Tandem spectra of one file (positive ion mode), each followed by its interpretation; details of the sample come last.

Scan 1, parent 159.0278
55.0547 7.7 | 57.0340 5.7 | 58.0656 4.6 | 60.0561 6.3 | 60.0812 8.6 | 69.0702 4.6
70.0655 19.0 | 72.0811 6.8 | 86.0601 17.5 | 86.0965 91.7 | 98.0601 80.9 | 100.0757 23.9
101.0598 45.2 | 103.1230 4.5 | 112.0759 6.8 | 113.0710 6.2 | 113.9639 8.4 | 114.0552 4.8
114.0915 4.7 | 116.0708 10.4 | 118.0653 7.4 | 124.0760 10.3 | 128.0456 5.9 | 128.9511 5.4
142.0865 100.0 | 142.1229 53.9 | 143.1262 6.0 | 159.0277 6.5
Tentative composition C5H4N4NaO+. This ion alone may not settle the call. Much of the strong signal is not assigned to this ion. tR 21 s.

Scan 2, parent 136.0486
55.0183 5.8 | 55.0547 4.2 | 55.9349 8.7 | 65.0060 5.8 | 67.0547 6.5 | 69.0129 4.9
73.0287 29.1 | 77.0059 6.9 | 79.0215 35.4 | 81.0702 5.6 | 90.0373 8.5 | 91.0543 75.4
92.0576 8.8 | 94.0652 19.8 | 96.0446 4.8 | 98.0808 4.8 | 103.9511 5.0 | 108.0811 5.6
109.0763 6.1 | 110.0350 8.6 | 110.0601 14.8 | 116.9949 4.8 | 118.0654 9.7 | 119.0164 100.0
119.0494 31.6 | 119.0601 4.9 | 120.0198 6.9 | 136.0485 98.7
Fragments with one fitting formula: 81.0702 C6H9+, 73.0287 C3H5O2+, 67.0547 C5H7+, 55.0183 C3H3O+. tR 17 s.

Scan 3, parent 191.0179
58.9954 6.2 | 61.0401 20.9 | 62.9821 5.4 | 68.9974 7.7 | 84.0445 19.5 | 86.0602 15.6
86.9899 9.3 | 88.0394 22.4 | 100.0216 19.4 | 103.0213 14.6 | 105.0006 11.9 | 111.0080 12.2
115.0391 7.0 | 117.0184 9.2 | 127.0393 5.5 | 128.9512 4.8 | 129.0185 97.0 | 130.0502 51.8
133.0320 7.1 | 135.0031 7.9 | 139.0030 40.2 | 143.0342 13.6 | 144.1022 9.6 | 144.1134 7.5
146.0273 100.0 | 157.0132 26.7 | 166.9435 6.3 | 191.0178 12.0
The ion is C5H4N4NaO3+. This ion alone may not settle the call. tR 20 s.

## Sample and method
Organism: Homo sapiens
MS platform: Q Exactive
Study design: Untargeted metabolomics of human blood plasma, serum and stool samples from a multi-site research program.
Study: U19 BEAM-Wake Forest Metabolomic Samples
